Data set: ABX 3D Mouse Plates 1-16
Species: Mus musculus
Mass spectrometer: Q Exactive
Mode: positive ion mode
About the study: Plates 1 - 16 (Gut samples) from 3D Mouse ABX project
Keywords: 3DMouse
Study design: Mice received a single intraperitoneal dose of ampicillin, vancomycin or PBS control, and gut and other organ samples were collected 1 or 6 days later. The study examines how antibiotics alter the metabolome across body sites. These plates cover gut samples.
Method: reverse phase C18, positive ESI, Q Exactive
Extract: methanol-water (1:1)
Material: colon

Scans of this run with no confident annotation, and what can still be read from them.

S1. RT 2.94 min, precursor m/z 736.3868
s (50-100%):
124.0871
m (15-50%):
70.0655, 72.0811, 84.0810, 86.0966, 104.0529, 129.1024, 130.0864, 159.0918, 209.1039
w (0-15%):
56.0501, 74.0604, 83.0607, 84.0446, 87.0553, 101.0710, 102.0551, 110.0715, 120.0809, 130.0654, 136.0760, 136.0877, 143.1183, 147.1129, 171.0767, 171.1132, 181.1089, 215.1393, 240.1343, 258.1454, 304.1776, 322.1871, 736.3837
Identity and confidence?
Best ion formula, uncertain: C32H55N7NaO11+. Another ion of the same compound would help confirm this.

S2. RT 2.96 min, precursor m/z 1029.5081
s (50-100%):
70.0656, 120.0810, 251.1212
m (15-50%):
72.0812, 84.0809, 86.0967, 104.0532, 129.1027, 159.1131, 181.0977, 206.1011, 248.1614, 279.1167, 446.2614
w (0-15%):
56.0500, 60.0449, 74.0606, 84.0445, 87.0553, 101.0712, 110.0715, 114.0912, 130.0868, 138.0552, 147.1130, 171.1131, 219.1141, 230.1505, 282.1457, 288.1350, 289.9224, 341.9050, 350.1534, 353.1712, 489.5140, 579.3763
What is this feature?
Best ion formula, uncertain: C48H73N10O13S+. This scan alone may not settle the call.

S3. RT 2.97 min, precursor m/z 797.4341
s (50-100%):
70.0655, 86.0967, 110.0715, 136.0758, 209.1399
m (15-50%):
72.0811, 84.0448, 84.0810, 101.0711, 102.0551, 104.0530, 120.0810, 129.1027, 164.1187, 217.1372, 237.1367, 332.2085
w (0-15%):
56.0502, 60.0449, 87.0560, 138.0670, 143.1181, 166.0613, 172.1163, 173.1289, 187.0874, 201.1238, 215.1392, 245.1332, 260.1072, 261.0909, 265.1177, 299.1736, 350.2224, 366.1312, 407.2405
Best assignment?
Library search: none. No confident formula. By mass alone: 136.0758 C8H10NO+, 129.1027 C6H13N2O+, 120.0810 C8H10N+, 110.0715 C5H8N3+, 86.0967 C5H12N+, 84.0448 C4H6NO+, 72.0811 C4H10N+, 70.0655 C4H8N+. Commonly read as 136.0758 (tyrosine immonium), 120.0810 (phenylalanine immonium), 110.0715 (histidine immonium), though other structures fit.

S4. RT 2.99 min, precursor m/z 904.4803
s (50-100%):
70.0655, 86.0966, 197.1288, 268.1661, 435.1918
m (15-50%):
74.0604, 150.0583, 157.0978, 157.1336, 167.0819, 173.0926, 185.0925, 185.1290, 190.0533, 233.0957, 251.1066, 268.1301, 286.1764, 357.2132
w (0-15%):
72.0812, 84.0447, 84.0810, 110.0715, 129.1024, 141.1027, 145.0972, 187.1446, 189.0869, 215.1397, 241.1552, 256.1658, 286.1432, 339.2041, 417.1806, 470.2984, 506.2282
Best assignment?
Peaks explained: 86.0966 C5H12N+, 70.0655 C4H8N+. Likely formula C39H69N9O13S ([M+H]+, ion C39H70N9O13S+).

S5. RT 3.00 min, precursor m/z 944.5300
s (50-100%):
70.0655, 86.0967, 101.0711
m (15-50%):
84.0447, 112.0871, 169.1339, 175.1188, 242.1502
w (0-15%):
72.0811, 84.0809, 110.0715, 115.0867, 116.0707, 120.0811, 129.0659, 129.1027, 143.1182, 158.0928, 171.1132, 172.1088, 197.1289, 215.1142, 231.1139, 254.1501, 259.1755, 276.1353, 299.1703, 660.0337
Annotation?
Main product ions: 101.0711 C4H9N2O+, 86.0967 C5H12N+, 70.0655 C4H8N+. Best ion formula, uncertain: C43H70N13O11+.

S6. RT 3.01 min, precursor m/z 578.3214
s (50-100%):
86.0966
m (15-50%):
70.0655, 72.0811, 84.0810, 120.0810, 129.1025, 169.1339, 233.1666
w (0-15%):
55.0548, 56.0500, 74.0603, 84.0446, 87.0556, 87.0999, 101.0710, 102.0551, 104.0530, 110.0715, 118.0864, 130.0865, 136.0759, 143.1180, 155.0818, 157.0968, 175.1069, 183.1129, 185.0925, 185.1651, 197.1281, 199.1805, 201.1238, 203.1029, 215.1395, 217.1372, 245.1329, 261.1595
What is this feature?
Best ion formula, uncertain: C25H48N5O8S+. Another ion of the same compound would help confirm this.

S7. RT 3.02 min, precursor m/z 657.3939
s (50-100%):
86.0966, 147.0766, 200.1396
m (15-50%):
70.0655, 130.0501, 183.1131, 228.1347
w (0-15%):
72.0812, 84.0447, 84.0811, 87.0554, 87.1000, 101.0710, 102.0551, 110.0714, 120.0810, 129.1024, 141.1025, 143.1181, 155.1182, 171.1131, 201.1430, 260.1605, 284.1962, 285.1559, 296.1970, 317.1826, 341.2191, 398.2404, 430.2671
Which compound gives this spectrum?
Main product ions: 228.1347 C10H18N3O3+, 200.1396 C9H18N3O2+, 147.0766 C5H11N2O3+, 130.0501 C5H8NO3+, 86.0966 C5H12N+, 70.0655 C4H8N+. Best ion formula, uncertain: C29H53N8O9+.

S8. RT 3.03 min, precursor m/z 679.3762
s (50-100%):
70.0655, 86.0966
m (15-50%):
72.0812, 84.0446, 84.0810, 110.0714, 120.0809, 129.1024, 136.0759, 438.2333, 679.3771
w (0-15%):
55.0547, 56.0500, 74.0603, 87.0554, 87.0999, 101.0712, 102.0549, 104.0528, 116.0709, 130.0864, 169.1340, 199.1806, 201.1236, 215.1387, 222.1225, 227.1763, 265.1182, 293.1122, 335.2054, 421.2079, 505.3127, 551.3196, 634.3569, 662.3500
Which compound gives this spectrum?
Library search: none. Formula candidates: C30H55N4O13+, score 0.76. Under C30H55N4O13+: peaks explained: 136.0759 C8H10NO+, 86.0966 C5H12N+, 72.0812 C4H10N+, 70.0655 C4H8N+.

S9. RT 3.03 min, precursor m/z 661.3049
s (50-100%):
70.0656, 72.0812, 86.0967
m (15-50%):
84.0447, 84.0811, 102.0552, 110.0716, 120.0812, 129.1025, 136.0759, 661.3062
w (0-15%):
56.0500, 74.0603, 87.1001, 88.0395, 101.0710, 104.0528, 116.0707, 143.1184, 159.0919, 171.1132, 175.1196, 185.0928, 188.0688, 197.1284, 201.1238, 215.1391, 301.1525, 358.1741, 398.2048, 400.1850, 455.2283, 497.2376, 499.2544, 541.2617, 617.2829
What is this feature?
Likely formula C30H46N4O11 ([M+Na]+, ion C30H46N4NaO11+). This scan alone may not settle the call.
Structure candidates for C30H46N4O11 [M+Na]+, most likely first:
- CC(C)CC(NC(=O)C(NCC(=O)C(O)C(O)C(O)CO)C(C)O)C(=O)NC(Cc1ccccc1)C(=O)N1CCCC1C(=O)O (in silico) (0.07)
- CC(C)CC(NC(=O)C1CCCN1C(=O)C(NCC(=O)C(O)C(O)C(O)CO)C(C)O)C(=O)NC(Cc1ccccc1)C(=O)O (in silico) (0.05)
- other (0.88)

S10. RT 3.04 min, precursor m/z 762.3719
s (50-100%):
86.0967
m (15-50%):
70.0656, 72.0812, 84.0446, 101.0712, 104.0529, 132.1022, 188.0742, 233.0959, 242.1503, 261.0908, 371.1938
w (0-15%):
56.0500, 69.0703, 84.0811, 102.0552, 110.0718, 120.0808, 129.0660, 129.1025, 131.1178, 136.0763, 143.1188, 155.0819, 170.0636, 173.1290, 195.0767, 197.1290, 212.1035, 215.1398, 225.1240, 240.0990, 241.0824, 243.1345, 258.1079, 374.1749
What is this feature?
Fragment formulas: 104.0529 C4H10NS+, 86.0967 C5H12N+, 72.0812 C4H10N+, 70.0656 C4H8N+. Best ion formula, uncertain: C32H56N7O12S+. Likely class: Carboxylic acids and derivatives.

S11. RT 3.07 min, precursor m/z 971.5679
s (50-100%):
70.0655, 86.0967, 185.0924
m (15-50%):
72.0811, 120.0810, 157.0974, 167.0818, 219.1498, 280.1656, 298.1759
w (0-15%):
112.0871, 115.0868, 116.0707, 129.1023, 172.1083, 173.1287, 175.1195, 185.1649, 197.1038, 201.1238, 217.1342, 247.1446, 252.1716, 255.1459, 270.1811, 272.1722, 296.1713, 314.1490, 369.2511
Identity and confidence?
Fragment formulas: 185.0924 C8H13N2O3+, 70.0655 C4H8N+. Best ion formula, uncertain: C46H75N12O11+.

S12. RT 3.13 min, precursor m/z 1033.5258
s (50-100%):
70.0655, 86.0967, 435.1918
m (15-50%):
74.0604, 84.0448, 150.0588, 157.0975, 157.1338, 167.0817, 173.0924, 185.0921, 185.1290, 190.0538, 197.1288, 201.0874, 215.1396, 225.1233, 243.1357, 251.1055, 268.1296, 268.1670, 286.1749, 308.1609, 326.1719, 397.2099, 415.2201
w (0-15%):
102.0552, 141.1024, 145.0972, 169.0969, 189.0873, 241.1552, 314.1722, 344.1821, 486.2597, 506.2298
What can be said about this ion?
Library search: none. No confident formula. By mass alone: 173.0924 C7H13N2O3+, 167.0817 C8H11N2O2+, 157.1338 C8H17N2O+, 157.0975 C7H13N2O2+, 86.0967 C5H12N+, 84.0448 C4H6NO+, 74.0604 C3H8NO+, 70.0655 C4H8N+. Commonly read as 86.0967 (leucine or isoleucine immonium), 84.0448 (glutamate or glutamine fragment), 70.0655 (proline immonium), though other structures fit.

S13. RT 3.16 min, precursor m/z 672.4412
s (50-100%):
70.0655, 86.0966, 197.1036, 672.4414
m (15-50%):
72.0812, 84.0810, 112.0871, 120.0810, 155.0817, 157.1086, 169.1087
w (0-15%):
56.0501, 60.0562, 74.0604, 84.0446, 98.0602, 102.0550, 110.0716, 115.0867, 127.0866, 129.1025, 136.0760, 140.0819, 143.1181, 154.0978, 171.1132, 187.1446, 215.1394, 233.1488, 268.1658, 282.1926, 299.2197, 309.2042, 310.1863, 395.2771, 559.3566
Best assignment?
Likely formula C30H57N9O8 ([M+H]+, ion C30H58N9O8+).

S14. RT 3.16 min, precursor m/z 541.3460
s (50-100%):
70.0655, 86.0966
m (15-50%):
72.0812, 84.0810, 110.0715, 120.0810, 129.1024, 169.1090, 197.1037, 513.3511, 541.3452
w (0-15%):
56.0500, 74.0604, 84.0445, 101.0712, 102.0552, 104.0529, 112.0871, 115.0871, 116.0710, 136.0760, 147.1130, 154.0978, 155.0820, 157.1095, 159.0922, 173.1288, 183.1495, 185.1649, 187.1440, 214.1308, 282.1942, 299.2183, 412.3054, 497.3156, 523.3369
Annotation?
Best ion formula, uncertain: C24H45N8O6+. Another ion of the same compound would help confirm this.

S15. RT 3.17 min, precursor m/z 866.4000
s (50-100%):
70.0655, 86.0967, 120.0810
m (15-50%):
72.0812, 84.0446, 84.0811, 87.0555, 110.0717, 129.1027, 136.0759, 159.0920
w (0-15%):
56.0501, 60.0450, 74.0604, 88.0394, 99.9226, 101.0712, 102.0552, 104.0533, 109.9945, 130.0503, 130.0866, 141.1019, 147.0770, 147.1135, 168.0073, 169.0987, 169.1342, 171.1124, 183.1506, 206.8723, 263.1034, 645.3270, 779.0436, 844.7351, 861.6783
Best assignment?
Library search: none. No confident formula. By mass alone: 159.0920 C10H11N2+, 129.1027 C6H13N2O+, 120.0810 C8H10N+, 110.0717 C5H8N3+, 86.0967 C5H12N+, 84.0811 C5H10N+, 72.0812 C4H10N+, 70.0655 C4H8N+. Commonly read as 159.0920 (tryptophan immonium), 120.0810 (phenylalanine immonium), 110.0717 (histidine immonium), though other structures fit.
